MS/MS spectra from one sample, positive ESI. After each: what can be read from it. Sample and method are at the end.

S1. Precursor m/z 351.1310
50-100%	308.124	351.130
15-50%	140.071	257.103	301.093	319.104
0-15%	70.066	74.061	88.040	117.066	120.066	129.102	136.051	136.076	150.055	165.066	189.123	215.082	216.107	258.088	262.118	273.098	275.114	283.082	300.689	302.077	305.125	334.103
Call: Tentative composition C15H19N4O6+. (p = 0.61). RT 1.1 min.
Peak formulas, by exact mass: m/z 136.051 C6H6N3O+; m/z 136.076 C8H10NO+; m/z 140.071 C7H10NO2+; m/z 165.066 C8H9N2O2+ (C7H10N2O4 lost); m/z 215.082 C12H11N2O2+ (C3H8N2O4 lost); m/z 262.118 C13H16N3O3+ (C2H3NO3 lost); m/z 273.098 C13H13N4O3+ (C2H6O3 lost); m/z 301.093 C14H13N4O4+ (CH6O2 lost); m/z 305.125 C14H17N4O4+ (CH2O2 lost); m/z 308.124 C14H18N3O5+ (HNCO lost); m/z 319.104 C14H15N4O5+ (CH4O lost); m/z 334.103 C15H16N3O6+ (NH3 lost); m/z 351.130 C15H19N4O6+ (precursor)

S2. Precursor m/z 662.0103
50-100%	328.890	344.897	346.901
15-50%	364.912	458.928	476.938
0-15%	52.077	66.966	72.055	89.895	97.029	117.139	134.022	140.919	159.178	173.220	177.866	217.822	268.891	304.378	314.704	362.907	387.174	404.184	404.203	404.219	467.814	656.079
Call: Reads as inorganic or metal-containing ion. (p = 0.65). RT 1.3 min.

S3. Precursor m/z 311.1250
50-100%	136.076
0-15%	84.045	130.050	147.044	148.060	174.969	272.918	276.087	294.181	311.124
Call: [M+H]+ of C14H18N2O6; a weak lead is tyrosylglutamic acid, NC(Cc1ccc(O)cc1)C(=O)NC(CCC(=O)O)C(=O)O or something close to it. Class: Carboxylic acids and derivatives. (p = 0.68). RT 1.1 min.
Peak formulas, by exact mass: m/z 136.076 C8H10NO+ (C6H9NO5 lost); m/z 148.060 C5H10NO4+ (C9H9NO2 lost); m/z 311.124 C14H19N2O6+ (precursor)
Candidates for C14H18N2O6 [M+H]+, with the chance of each: tyrosylglutamic acid, NC(Cc1ccc(O)cc1)C(=O)NC(CCC(=O)O)C(=O)O (0.68); other (0.32)

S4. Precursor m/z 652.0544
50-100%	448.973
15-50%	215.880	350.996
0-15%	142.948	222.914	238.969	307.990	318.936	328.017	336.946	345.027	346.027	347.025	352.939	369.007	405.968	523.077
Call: Reads as inorganic or metal-containing ion. (p = 0.80). RT 1.0 min.

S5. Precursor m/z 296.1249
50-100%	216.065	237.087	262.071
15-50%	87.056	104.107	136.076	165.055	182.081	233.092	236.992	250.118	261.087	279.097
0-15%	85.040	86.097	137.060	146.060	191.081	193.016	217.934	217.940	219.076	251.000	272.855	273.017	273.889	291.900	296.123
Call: Composition C13H18N3O5+; not identified further. Class: Carboxylic acids and derivatives. (p = 1.00). RT 1.4 min.
Peak formulas, by exact mass: m/z 85.040 C3H5N2O+; m/z 86.097 C5H12N+; m/z 87.056 C3H7N2O+; m/z 104.107 C5H14NO+ (C8H4N2O4 lost); m/z 136.076 C8H10NO+ (C5H8N2O4 lost); m/z 137.060 C8H9O2+ (C5H9N3O3 lost); m/z 146.060 C9H8NO+ (C4H10N2O4 lost); m/z 165.055 C9H9O3+ (C4H9N3O2 lost); m/z 182.081 C9H12NO3+ (C4H6N2O2 lost); m/z 191.081 C10H11N2O2+ (C3H7NO3 lost); m/z 216.065 C12H10NO3+ (CH8N2O2 lost); m/z 219.076 C11H11N2O3+ (C2H7NO2 lost); m/z 233.092 C12H13N2O3+ (CH5NO2 lost); m/z 237.087 C11H13N2O4+ (C2H5NO lost); m/z 250.118 C12H16N3O3+ (CH2O2 lost); m/z 261.087 C13H13N2O4+ (H2O + NH3 lost); m/z 279.097 C13H15N2O5+ (NH3 lost); m/z 296.123 C13H18N3O5+ (precursor)

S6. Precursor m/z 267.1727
50-100%	98.985
15-50%	155.047	248.900
0-15%	97.102	116.995	136.062	192.910	210.921	211.109	217.974	220.905	230.890	238.916	249.052
Call: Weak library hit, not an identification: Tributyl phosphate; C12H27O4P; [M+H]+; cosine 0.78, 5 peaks. Ranked ion formulas (unconfirmed): C12H28O4P+, score 0.21. RT 1.3 min.

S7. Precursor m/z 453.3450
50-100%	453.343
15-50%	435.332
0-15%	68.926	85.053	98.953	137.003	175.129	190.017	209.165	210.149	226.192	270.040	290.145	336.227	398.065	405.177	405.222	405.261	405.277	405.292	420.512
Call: Ranked ion formulas (unconfirmed): C24H45N4O4+, score 0.47. RT 1.3 min.

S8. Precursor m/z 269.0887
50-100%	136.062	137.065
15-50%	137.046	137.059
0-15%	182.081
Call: Likely Inosine, O=c1nc[nH]c2c1ncn2C1OC(CO)C(O)C1O (C10H12N4O5, [M+H]+). RT 1.4 min.

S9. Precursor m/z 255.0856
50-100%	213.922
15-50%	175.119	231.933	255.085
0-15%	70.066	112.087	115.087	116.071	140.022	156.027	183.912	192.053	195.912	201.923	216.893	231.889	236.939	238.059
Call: Composition C6H16N4O5P+; not identified further. Much of the strong signal is not assigned to this ion. RT 1.0 min.

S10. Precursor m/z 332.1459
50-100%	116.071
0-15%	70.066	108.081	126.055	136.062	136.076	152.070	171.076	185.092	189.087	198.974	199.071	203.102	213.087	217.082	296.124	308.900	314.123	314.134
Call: [M+H]+ of C13H21N3O7; a weak lead is Glu-Ser-Pro, NC(CCC(=O)O)C(=O)NC(CO)C(=O)N1CCCC1C(=O)O or something close to it. (p = 0.50). RT 1.1 min.
Peak formulas, by exact mass: m/z 70.066 C4H8N+; m/z 108.081 C7H10N+; m/z 116.071 C5H10NO2+; m/z 152.070 C8H10NO2+ (C5H12N2O5 lost); m/z 171.076 C7H11N2O3+ (C6H11NO4 lost); m/z 189.087 C7H13N2O4+ (C6H9NO3 lost); m/z 199.071 C8H11N2O4+ (C5H11NO3 lost); m/z 203.102 C8H15N2O4+ (C5H7NO3 lost); m/z 217.082 C8H13N2O5+ (C5H9NO2 lost)
Candidates for C13H21N3O7 [M+H]+, with the chance of each: Glu-Ser-Pro, NC(CCC(=O)O)C(=O)NC(CO)C(=O)N1CCCC1C(=O)O (0.50); other (0.50)

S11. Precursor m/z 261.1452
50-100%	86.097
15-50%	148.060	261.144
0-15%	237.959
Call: Likely Leu-Glu, CC(C)CC(N)C(=O)NC(CCC(=O)O)C(=O)O or a close isomer (C11H20N2O5, [M+H]+). Class: Carboxylic acids and derivatives. (p = 0.87). RT 1.3 min.
Peak formulas, by exact mass: m/z 86.097 C5H12N+ (C6H9NO5 lost); m/z 148.060 C5H10NO4+ (C6H11NO lost); m/z 261.144 C11H21N2O5+ (precursor)
Candidates for C11H20N2O5 [M+H]+, with the chance of each: Leu-Glu, CC(C)CC(N)C(=O)NC(CCC(=O)O)C(=O)O (0.87); other (0.13)

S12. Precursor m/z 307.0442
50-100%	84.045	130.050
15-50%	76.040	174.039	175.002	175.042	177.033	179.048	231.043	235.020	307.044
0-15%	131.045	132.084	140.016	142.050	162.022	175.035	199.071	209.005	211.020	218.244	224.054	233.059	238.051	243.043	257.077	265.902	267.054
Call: Tentatively Inosine, O=c1nc[nH]c2c1ncn2C1OC(CO)C(O)C1O (C10H12N4O5, [M+K]+). This ion alone may not settle the call. (p = 0.63). RT 1.4 min.
Peak formulas, by exact mass: m/z 76.040 C2H6NO2+; m/z 84.045 C4H6NO+; m/z 130.050 C5H8NO3+ (C5H4KN3O2 lost); m/z 131.045 C4H7N2O3+ (C6H5KN2O2 lost); m/z 142.050 C6H8NO3+ (C4H4KN3O2 lost); m/z 174.039 C4H6N4O4+•; m/z 175.002 C5H4KN4O+ (C5H8O4 lost); m/z 175.035 C5H7N2O5+ (C5H5KN2 lost); m/z 199.071 C8H11N2O4+ (C2HKN2O lost); m/z 307.044 C10H12KN4O5+ (precursor)

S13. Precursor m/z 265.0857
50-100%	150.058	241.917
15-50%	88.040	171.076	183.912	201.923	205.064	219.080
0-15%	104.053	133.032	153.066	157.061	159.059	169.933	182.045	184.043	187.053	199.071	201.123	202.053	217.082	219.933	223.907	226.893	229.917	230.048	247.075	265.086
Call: Likely Asp-Met, CSCCC(NC(=O)C(N)CC(=O)O)C(=O)O or a close isomer (C9H16N2O5S, [M+H]+). Class: Carboxylic acids and derivatives. (p = 0.72). RT 1.1 min.
Peak formulas, by exact mass: m/z 88.040 C3H6NO2+ (C6H11NO3S lost); m/z 104.053 C4H10NS+ (C5H7NO5 lost); m/z 133.032 C5H9O2S+ (C4H8N2O3 lost); m/z 150.058 C5H12NO2S+ (C4H5NO3 lost); m/z 153.066 C7H9N2O2+ (C2H8O3S lost); m/z 157.061 C6H9N2O3+ (C3H8O2S lost); m/z 159.059 C6H11N2OS+ (C3H6O4 lost); m/z 171.076 C7H11N2O3+ (C2H6O2S lost); m/z 182.045 C8H8NO4+ (CH9NOS lost); m/z 184.043 C8H10NO2S+ (CH7NO3 lost); m/z 187.053 C7H11N2O2S+ (C2H6O3 lost); m/z 199.071 C8H11N2O4+ (CH6OS lost); m/z 201.123 C9H17N2O3+ (O2S lost); m/z 202.053 C8H12NO3S+ (CH5NO2 lost); m/z 205.064 C7H13N2O3S+ (C2H4O2 lost); m/z 217.082 C8H13N2O5+ (CH4S lost); m/z 219.080 C8H15N2O3S+ (CH2O2 lost); m/z 230.048 C9H12NO4S+ (H2O + NH3 lost); m/z 247.075 C9H15N2O4S+ (H2O lost); m/z 265.086 C9H17N2O5S+ (precursor)
Candidates for C9H16N2O5S [M+H]+, with the chance of each: Asp-Met, CSCCC(NC(=O)C(N)CC(=O)O)C(=O)O (0.72); other (0.28)

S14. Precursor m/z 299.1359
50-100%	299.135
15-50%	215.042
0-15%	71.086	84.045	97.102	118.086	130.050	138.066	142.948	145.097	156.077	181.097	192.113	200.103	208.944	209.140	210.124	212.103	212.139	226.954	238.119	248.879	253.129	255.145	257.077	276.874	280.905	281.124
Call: Ranked ion formulas (unconfirmed): C12H19N4O5+, score 0.65. Top candidate: [M+H]+ of C12H18N4O5. If C12H19N4O5+: peaks explained: 281.124 C12H17N4O4+, 255.145 C11H19N4O3+, 253.129 C11H17N4O3+, 238.119 C11H16N3O3+, 215.042 C6H7N4O5+, 212.139 C10H18N3O2+, 212.103 C9H14N3O3+, 210.124 C10H16N3O2+, 209.140 C10H17N4O+, 200.103 C8H14N3O3+, 192.113 C10H14N3O+, 181.097 C9H13N2O2+, 156.077 C6H10N3O2+, 145.097 C6H13N2O2+, 138.066 C6H8N3O+, 130.050 C5H8NO3+, 118.086 C5H12NO2+, 97.102 C7H13+, 84.045 C4H6NO+, 71.086 C5H11+. Precursor loses CO2 to 255.145, CH2O2 to 253.129. RT 1.2 min.

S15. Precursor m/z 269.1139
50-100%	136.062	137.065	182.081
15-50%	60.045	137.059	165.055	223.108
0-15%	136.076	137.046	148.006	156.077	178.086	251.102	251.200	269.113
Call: [M+H]+ of C12H16N2O5; a weak lead is Ser-Tyr, NC(CO)C(=O)NC(Cc1ccc(O)cc1)C(=O)O or something close to it. RT 1.3 min.

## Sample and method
Sample origin: Euploea core
MS platform: Q Exactive
Study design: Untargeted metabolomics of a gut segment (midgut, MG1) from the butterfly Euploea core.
Title: Euploeacore ECMG1gutsegment untargeted mzxml
